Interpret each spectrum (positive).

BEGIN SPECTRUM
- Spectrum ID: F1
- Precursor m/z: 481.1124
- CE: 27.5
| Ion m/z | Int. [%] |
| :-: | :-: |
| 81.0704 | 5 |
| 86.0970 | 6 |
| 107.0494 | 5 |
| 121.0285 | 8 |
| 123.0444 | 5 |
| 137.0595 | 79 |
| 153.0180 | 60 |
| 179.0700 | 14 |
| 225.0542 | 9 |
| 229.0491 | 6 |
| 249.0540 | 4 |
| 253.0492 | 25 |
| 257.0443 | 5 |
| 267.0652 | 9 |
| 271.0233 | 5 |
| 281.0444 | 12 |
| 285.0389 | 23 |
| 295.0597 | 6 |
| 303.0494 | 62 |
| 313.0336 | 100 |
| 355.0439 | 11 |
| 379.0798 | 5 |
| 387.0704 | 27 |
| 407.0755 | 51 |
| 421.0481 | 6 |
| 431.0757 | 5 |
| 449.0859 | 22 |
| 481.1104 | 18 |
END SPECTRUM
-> Candidate ion formulas, none certain: C25H21O10+ (score 0.80, explains 95%). Under C25H21O10+: peaks explained: 449.0859 C24H17O9+, 431.0757 C24H15O8+, 407.0755 C22H15O8+, 387.0704 C19H15O9+, 355.0439 C18H11O8+, 313.0336 C16H9O7+, 303.0494 C15H11O7+, 295.0597 C17H11O5+, 285.0389 C15H9O6+, 281.0444 C16H9O5+, 267.0652 C16H11O4+, 257.0443 C14H9O5+, 253.0492 C15H9O4+, 249.0540 C16H9O3+, 229.0491 C13H9O4+, 225.0542 C14H9O3+, 179.0700 C10H11O3+, 153.0180 C7H5O4+, 137.0595 C8H9O2+, 123.0444 C7H7O2+, 121.0285 C7H5O2+, 107.0494 C7H7O+, 81.0704 C6H9+.

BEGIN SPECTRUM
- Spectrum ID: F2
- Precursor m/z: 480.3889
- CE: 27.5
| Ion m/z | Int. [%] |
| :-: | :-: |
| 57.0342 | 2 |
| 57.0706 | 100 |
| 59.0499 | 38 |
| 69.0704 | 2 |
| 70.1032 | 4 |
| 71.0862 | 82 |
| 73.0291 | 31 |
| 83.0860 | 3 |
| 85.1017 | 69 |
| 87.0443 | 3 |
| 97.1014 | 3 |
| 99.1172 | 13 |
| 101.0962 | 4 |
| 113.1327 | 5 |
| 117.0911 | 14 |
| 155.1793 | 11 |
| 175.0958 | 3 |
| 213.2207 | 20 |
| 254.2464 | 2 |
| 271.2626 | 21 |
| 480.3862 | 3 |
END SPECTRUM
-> Tentative composition C25H54NO7+.
Assigned peaks: 480.3862 precursor; 271.2626 C17H35O2+; 213.2207 C14H29O+; 155.1793 C11H23+; 117.0911 C6H13O2+; 113.1327 C8H17+; 101.0962 C6H13O+; 99.1172 C7H15+; 85.1017 C6H13+; 73.0291 C3H5O2+; 71.0862 C5H11+; 59.0499 C3H7O+; 57.0706 C4H9+

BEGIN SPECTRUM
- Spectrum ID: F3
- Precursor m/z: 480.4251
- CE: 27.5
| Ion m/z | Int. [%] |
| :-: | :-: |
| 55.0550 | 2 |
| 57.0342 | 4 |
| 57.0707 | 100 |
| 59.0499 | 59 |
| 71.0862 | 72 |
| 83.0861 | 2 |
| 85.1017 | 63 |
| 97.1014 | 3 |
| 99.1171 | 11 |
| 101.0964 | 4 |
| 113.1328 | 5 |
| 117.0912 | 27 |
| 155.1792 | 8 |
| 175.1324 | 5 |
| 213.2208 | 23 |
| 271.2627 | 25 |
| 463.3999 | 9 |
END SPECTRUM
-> C26H58NO6+; most likely C26H54O6 as [M+NH4]+. No structure assigned.
Ranked candidates for C26H54O6 [M+NH4]+: CCCCCCCCCCCCOCC(C)OCC(C)OCC(C)OCC(C)OCCO (in silico), p=6%; CCCCCCCCCCCOCC(C)OCC(C)OCC(C)OCC(C)OCC(C)O (in silico), p=5%; none of these, p=89%
Assigned peaks: 463.3999 C26H55O6+ (NH3 lost); 213.2208 C14H29O+; 175.1324 C9H19O3+; 155.1792 C11H23+; 117.0912 C6H13O2+; 113.1328 C8H17+; 99.1171 C7H15+; 85.1017 C6H13+; 71.0862 C5H11+; 59.0499 C3H7O+; 57.0707 C4H9+

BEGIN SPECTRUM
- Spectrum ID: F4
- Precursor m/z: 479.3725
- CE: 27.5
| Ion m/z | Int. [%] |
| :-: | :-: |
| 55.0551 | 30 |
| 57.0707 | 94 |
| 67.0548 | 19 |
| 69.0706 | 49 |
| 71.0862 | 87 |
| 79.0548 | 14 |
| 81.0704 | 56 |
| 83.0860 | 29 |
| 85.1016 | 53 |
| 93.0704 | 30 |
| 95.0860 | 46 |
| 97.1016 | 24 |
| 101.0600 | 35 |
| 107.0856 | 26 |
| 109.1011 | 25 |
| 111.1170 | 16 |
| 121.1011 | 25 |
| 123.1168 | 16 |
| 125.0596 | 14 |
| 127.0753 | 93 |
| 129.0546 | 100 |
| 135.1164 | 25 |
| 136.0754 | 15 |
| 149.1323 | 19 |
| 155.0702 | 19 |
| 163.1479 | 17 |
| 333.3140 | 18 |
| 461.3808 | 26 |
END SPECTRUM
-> Fragments with one fitting formula: 163.1479 C12H19+, 155.0702 C8H11O3+, 149.1323 C11H17+, 135.1164 C10H15+, 129.0546 C6H9O3+, 127.0753 C7H11O2+, 125.0596 C7H9O2+, 123.1168 C9H15+, 121.1011 C9H13+, 111.1170 C8H15+, 109.1011 C8H13+, 107.0856 C8H11+, 101.0600 C5H9O2+, 97.1016 C7H13+, 95.0860 C7H11+, 93.0704 C7H9+, 85.1016 C6H13+, 83.0860 C6H11+, 81.0704 C6H9+, 79.0548 C6H7+, 71.0862 C5H11+, 67.0548 C5H7+.

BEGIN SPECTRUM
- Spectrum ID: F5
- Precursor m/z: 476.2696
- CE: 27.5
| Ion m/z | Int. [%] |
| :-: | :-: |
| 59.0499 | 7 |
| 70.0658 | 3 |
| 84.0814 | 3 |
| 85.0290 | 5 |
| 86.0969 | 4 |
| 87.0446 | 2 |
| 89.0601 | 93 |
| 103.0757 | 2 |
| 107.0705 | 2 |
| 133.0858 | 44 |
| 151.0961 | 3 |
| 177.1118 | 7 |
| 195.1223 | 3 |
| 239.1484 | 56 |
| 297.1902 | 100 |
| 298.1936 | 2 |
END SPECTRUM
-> Fragments with one fitting formula: 133.0858 C6H13O3+, 89.0601 C4H9O2+. Candidate ion formulas, none certain: C19H42NO12+ (score 0.44, explains 91%).

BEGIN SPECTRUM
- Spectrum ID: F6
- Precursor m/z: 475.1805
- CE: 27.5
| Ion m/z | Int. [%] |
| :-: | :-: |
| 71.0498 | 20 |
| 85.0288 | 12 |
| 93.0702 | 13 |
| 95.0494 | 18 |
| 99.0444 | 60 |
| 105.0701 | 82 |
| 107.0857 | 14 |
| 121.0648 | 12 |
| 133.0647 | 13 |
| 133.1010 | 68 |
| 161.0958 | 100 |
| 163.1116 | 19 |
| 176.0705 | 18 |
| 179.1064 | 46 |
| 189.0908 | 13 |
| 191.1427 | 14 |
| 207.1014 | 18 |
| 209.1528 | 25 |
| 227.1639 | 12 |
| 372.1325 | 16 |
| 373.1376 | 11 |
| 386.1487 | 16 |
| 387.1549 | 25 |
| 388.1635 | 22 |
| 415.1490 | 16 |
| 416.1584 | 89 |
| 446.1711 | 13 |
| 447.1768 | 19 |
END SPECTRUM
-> Fragments with one fitting formula: 163.1116 C11H15O+, 133.1010 C10H13+, 121.0648 C8H9O+, 107.0857 C8H11+, 105.0701 C8H9+, 99.0444 C5H7O2+, 95.0494 C6H7O+, 93.0702 C7H9+, 85.0288 C4H5O2+, 71.0498 C4H7O+.

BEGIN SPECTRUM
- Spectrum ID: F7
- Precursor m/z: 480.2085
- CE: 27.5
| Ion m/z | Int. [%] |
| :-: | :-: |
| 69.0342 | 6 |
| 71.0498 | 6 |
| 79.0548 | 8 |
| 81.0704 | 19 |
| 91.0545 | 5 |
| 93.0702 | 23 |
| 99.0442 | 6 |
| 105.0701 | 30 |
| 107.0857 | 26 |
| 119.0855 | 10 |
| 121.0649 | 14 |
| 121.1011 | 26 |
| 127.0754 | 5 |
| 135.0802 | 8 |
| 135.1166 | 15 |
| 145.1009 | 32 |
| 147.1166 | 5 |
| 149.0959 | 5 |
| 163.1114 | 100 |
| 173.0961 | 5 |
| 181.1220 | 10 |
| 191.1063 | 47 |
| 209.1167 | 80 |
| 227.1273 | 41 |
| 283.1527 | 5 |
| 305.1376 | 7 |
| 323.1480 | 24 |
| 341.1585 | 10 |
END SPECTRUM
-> Fragments with one fitting formula: 149.0959 C10H13O+, 145.1009 C11H13+, 135.1166 C10H15+, 135.0802 C9H11O+, 121.1011 C9H13+, 121.0649 C8H9O+, 119.0855 C9H11+, 107.0857 C8H11+, 105.0701 C8H9+, 99.0442 C5H7O2+, 93.0702 C7H9+, 91.0545 C7H7+, 81.0704 C6H9+, 79.0548 C6H7+, 71.0498 C4H7O+, 69.0342 C4H5O+. Candidate ion formulas, none certain: C20H34NO12+ (score 0.23, explains 97%).

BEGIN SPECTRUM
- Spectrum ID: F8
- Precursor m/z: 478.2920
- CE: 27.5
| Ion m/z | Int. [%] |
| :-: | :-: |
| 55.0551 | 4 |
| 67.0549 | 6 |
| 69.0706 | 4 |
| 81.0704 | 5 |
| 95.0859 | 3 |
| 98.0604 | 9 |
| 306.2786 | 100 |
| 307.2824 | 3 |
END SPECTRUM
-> [M+H]+ of C23H44NO7P; probably GP-NAE 18:2, CCCCCC=CCC=CCCCCCCCC(=O)NCCOP(=O)(O)OCC(O)CO or a near isomer. Likely class: Glycerophospholipids.
Ranked candidates for C23H44NO7P [M+H]+: GP-NAE 18:2, CCCCCC=CCC=CCCCCCCCC(=O)NCCOP(=O)(O)OCC(O)CO, p=74%; none of these, p=26%
Assigned peaks: 306.2786 C20H36NO+; 98.0604 C5H8NO+; 81.0704 C6H9+; 69.0706 C5H9+; 67.0549 C5H7+; 55.0551 C4H7+

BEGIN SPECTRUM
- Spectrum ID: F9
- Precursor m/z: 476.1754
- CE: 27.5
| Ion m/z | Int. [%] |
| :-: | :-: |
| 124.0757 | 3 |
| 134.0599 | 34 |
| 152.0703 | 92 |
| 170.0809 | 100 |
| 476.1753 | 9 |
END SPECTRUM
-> Tentative composition C20H30NO12+.
Assigned peaks: 476.1753 precursor; 170.0809 C8H12NO3+; 152.0703 C8H10NO2+; 134.0599 C8H8NO+

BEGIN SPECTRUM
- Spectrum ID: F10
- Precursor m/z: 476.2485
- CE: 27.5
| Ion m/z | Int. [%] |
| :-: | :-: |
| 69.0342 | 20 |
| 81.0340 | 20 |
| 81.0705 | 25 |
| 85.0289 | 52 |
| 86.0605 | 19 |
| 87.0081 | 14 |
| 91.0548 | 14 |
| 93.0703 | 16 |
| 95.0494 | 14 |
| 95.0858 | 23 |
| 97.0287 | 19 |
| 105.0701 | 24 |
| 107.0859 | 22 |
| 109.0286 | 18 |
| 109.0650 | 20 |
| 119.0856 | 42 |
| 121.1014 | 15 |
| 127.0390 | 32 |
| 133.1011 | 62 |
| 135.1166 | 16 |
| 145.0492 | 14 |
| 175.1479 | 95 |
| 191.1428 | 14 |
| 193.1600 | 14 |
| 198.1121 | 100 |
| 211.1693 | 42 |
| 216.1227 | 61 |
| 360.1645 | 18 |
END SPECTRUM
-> Tentative composition C22H38NO10+.
Assigned peaks: 360.1645 C16H26NO8+; 216.1227 C10H18NO4+; 211.1693 C13H23O2+; 198.1121 C10H16NO3+; 191.1428 C13H19O+; 175.1479 C13H19+; 145.0492 C6H9O4+; 135.1166 C10H15+; 133.1011 C10H13+; 127.0390 C6H7O3+; 121.1014 C9H13+; 119.0856 C9H11+; 109.0650 C7H9O+; 109.0286 C6H5O2+; 107.0859 C8H11+; 105.0701 C8H9+; 97.0287 C5H5O2+; 95.0858 C7H11+; 95.0494 C6H7O+; 93.0703 C7H9+; 91.0548 C7H7+; 87.0081 C3H3O3+; 86.0605 C4H8NO+; 85.0289 C4H5O2+; 81.0705 C6H9+; 81.0340 C5H5O+; 69.0342 C4H5O+

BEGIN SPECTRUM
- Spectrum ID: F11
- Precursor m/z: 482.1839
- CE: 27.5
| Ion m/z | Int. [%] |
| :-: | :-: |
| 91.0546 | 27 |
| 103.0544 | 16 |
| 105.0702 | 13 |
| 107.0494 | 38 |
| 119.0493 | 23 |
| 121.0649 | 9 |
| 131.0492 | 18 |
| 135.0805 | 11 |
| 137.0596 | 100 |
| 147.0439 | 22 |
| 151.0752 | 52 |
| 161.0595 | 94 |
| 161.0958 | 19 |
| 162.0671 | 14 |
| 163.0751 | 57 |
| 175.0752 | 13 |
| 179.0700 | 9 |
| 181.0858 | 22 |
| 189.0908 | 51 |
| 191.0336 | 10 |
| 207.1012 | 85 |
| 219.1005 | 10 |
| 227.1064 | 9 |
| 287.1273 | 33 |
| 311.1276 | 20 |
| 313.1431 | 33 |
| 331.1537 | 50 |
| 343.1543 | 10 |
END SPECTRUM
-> Tentative composition C23H32NO8S+.
Assigned peaks: 343.1543 C20H23O5+; 331.1537 C19H23O5+; 313.1431 C19H21O4+; 311.1276 C19H19O4+; 287.1273 C17H19O4+; 227.1064 C15H15O2+; 207.1012 C12H15O3+; 191.0336 C10H7O4+; 189.0908 C12H13O2+; 181.0858 C10H13O3+; 179.0700 C10H11O3+; 175.0752 C11H11O2+; 163.0751 C10H11O2+; 162.0671 C10H10O2+•; 161.0958 C11H13O+; 161.0595 C10H9O2+; 151.0752 C9H11O2+; 147.0439 C9H7O2+; 137.0596 C8H9O2+; 135.0805 C9H11O+; 131.0492 C9H7O+; 121.0649 C8H9O+; 119.0493 C8H7O+; 107.0494 C7H7O+; 105.0702 C8H9+; 103.0544 C8H7+; 91.0546 C7H7+

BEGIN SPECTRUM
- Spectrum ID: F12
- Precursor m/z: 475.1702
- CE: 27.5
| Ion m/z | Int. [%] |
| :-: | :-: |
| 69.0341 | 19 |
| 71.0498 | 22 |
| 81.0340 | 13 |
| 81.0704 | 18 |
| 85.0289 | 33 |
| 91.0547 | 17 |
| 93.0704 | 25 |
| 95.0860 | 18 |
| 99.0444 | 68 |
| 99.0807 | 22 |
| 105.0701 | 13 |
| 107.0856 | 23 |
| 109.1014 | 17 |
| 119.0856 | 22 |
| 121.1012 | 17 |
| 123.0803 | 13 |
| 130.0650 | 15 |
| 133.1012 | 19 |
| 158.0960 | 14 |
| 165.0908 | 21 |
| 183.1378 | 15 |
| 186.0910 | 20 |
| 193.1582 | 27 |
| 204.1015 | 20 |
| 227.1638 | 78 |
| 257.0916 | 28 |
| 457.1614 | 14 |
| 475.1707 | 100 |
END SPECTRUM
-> Mass differences fit H2O to 457.1614. Candidate ion formulas, none certain: C23H27N2O9+ (score 0.80, explains 100%). The first would be C23H26N2O9 as [M+H]+. Under C23H27N2O9+: peaks explained: 457.1614 C23H25N2O8+, 257.0916 C14H13N2O3+, 204.1015 C12H14NO2+, 193.1582 C13H21O+, 186.0910 C12H12NO+, 183.1378 C11H19O2+, 165.0908 C10H13O2+, 158.0960 C11H12N+, 133.1012 C10H13+, 130.0650 C9H8N+, 123.0803 C8H11O+, 121.1012 C9H13+, 119.0856 C9H11+, 109.1014 C8H13+, 107.0856 C8H11+, 105.0701 C8H9+, 99.0807 C6H11O+, 99.0444 C5H7O2+, 95.0860 C7H11+, 93.0704 C7H9+, 91.0547 C7H7+, 85.0289 C4H5O2+, 81.0704 C6H9+, 81.0340 C5H5O+, 71.0498 C4H7O+, 69.0341 C4H5O+.

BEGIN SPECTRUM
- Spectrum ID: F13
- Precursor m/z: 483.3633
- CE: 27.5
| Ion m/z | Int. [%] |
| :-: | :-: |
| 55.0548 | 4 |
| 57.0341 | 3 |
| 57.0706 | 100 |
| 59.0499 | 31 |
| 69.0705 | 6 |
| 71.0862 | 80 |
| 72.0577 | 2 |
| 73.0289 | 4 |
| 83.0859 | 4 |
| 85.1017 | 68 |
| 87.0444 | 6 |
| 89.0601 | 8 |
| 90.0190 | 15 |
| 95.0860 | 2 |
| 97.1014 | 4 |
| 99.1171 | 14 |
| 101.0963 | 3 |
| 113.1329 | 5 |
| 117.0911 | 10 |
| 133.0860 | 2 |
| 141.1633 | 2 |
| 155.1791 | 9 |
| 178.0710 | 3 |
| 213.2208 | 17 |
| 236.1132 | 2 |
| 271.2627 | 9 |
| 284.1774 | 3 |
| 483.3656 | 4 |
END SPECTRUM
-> Fragments with one fitting formula: 155.1791 C11H23+, 117.0911 C6H13O2+, 113.1329 C8H17+, 99.1171 C7H15+, 89.0601 C4H9O2+, 87.0444 C4H7O2+, 85.1017 C6H13+, 71.0862 C5H11+, 69.0705 C5H9+.

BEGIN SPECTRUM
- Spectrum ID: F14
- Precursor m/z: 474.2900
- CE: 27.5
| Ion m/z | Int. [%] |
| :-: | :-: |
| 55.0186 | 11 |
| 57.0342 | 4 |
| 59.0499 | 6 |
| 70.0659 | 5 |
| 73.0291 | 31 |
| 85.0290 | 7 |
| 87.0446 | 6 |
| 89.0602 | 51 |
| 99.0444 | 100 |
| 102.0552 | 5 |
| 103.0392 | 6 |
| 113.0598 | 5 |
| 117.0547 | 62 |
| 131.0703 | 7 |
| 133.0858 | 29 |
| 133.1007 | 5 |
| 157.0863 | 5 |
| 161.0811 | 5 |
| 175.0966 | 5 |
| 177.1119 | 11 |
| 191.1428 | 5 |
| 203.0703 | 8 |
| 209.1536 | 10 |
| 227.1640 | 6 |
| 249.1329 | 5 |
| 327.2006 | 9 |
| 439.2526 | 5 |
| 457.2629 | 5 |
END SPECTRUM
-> Tentative composition C20H44NO11+. The call may need more than this one scan.
Ranked candidates for C20H40O11 [M+NH4]+: CC(=O)OCCOCCOCCOCCOCCOCCOCCOCCOCCO (in silico), p=12%; none of these, p=88%
Assigned peaks: 439.2526 C20H39O10+ (H2O + NH3 lost); 327.2006 C14H31O8+; 249.1329 C11H21O6+; 227.1640 C13H23O3+; 209.1536 C13H21O2+; 203.0703 C12H11O3+; 191.1428 C13H19O+; 177.1119 C8H17O4+; 175.0966 C8H15O4+; 161.0811 C7H13O4+; 157.0863 C8H13O3+; 133.1007 C10H13+; 133.0858 C6H13O3+; 131.0703 C6H11O3+; 117.0547 C5H9O3+; 113.0598 C6H9O2+; 103.0392 C4H7O3+; 99.0444 C5H7O2+; 89.0602 C4H9O2+; 87.0446 C4H7O2+; 85.0290 C4H5O2+; 73.0291 C3H5O2+; 59.0499 C3H7O+; 55.0186 C3H3O+

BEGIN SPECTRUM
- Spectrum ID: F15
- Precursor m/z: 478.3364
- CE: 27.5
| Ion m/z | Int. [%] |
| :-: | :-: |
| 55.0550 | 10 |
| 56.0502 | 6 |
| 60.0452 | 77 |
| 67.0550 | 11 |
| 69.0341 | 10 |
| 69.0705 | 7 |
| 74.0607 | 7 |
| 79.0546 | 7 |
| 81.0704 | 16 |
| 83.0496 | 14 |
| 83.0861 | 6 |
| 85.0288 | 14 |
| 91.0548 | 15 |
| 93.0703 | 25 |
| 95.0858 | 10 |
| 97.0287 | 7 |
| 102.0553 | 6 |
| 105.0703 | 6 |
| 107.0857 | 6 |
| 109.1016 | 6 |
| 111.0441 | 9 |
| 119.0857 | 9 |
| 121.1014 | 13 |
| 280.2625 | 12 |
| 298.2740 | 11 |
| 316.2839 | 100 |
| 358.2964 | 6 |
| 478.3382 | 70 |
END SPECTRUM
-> C24H48NO8+; most likely C24H47NO8 as [M+H]+. No structure assigned.
Assigned peaks: 478.3382 precursor; 358.2964 C20H40NO4+; 316.2839 C18H38NO3+; 298.2740 C18H36NO2+; 121.1014 C9H13+; 119.0857 C9H11+; 111.0441 C6H7O2+; 109.1016 C8H13+; 107.0857 C8H11+; 105.0703 C8H9+; 102.0553 C4H8NO2+; 97.0287 C5H5O2+; 95.0858 C7H11+; 93.0703 C7H9+; 91.0548 C7H7+; 85.0288 C4H5O2+; 83.0861 C6H11+; 83.0496 C5H7O+; 81.0704 C6H9+; 79.0546 C6H7+; 74.0607 C3H8NO+; 69.0705 C5H9+; 69.0341 C4H5O+; 67.0550 C5H7+; 60.0452 C2H6NO+; 56.0502 C3H6N+; 55.0550 C4H7+

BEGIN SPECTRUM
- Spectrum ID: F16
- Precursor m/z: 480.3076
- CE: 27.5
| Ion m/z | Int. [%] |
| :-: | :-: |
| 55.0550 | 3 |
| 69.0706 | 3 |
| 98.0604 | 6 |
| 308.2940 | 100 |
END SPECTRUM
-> Tentatively GP-NAE 18:1, CCCCCCCCC=CCCCCCCCC(=O)NCCOP(=O)(O)OCC(O)CO or a related isomer (C23H46NO7P, [M+H]+). Likely class: Glycerophospholipids.
Ranked candidates for C23H46NO7P [M+H]+: GP-NAE 18:1, CCCCCCCCC=CCCCCCCCC(=O)NCCOP(=O)(O)OCC(O)CO, p=60%; CCCCCCCCC=CCCCCCCCC(=O)C(CN)OP(=O)(O)OCC(O)CO, p=4%; none of these, p=36%
Assigned peaks: 308.2940 C20H38NO+; 98.0604 C5H8NO+

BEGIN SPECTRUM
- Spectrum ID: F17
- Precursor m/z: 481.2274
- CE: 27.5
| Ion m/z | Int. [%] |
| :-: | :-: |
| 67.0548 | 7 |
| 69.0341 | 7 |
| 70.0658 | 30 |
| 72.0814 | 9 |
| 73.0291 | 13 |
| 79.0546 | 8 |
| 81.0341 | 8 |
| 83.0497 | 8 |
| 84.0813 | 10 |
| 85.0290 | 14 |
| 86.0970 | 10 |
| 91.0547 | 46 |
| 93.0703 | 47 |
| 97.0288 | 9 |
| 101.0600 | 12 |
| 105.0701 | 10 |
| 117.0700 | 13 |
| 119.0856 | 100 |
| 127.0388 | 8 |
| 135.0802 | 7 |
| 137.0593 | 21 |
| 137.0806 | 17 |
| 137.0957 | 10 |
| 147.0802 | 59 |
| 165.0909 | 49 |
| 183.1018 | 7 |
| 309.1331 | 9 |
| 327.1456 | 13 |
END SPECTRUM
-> Tentative composition C22H33N4O8+. The call may need more than this one scan.
Ranked candidates for C22H32N4O8 [M+H]+: CC(C)CC(NC(=O)C(N)CC(=O)O)C(=O)NC(Cc1ccc(O)cc1)C(=O)NC(C)C(=O)O (in silico), p=7%; CCC(C)C(NC(=O)C(N)CC(=O)O)C(=O)NC(Cc1ccc(O)cc1)C(=O)NC(C)C(=O)O (in silico), p=4%; none of these, p=89%
Assigned peaks: 327.1456 C19H21NO4+•; 309.1331 C16H21O6+; 183.1018 C10H15O3+; 165.0909 C10H13O2+; 147.0802 C10H11O+; 137.0957 C9H13O+; 137.0806 C5H13O4+; 137.0593 C8H9O2+; 135.0802 C9H11O+; 127.0388 C6H7O3+; 119.0856 C9H11+; 117.0700 C9H9+; 105.0701 C8H9+; 101.0600 C5H9O2+; 97.0288 C5H5O2+; 93.0703 C7H9+; 91.0547 C7H7+; 86.0970 C5H12N+; 85.0290 C4H5O2+; 84.0813 C5H10N+; 83.0497 C5H7O+; 81.0341 C5H5O+; 79.0546 C6H7+; 73.0291 C3H5O2+; 72.0814 C4H10N+; 70.0658 C4H8N+; 69.0341 C4H5O+; 67.0548 C5H7+

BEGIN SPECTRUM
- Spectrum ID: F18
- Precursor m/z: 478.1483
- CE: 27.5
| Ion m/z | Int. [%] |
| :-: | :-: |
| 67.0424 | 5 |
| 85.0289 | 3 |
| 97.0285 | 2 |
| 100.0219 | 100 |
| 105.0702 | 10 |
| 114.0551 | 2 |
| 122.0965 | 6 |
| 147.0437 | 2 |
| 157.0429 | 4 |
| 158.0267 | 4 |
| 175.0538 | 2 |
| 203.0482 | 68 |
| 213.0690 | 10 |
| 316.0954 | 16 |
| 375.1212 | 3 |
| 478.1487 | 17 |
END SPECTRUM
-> Mass differences fit C6H10O5 to 316.0954. Candidate ion formulas, none certain: C18H28N3O10S+ (score 0.55, explains 96%). Under C18H28N3O10S+: fragment formulas: 316.0954 C12H18N3O5S+, 213.0690 C9H13N2O2S+, 203.0482 C7H11N2O3S+, 157.0429 C6H9N2OS+, 122.0965 C8H12N+, 105.0702 C8H9+, 100.0219 C4H6NS+.

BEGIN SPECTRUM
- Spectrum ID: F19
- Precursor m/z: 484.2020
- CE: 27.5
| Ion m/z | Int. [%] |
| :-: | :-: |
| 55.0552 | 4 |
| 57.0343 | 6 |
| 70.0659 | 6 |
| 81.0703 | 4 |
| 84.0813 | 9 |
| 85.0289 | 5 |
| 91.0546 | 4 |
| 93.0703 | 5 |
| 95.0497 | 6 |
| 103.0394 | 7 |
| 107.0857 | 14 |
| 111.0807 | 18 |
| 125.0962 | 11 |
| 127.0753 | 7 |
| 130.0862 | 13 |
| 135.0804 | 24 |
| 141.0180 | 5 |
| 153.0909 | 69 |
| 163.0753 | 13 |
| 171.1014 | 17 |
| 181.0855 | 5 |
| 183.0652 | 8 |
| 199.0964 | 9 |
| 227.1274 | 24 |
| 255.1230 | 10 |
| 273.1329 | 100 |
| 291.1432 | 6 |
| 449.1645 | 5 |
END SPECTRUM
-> Tentative composition C19H34NO13+.
Assigned peaks: 449.1645 C19H29O12+ (H2O + NH3 lost); 291.1432 C13H23O7+; 273.1329 C13H21O6+; 255.1230 C13H19O5+; 227.1274 C12H19O4+; 199.0964 C10H15O4+; 183.0652 C9H11O4+; 181.0855 C10H13O3+; 171.1014 C9H15O3+; 163.0753 C10H11O2+; 153.0909 C9H13O2+; 141.0180 C6H5O4+; 135.0804 C9H11O+; 130.0862 C6H12NO2+; 127.0753 C7H11O2+; 125.0962 C8H13O+; 111.0807 C7H11O+; 107.0857 C8H11+; 103.0394 C4H7O3+; 95.0497 C6H7O+; 93.0703 C7H9+; 91.0546 C7H7+; 85.0289 C4H5O2+; 84.0813 C5H10N+; 70.0659 C4H8N+; 57.0343 C3H5O+

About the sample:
Source given for the study: Pithecellobium dulce
Instrument: Q Exactive
Data set: Reference metabolome of Pithecellobium dulce, several tissues, redundant spectra removed
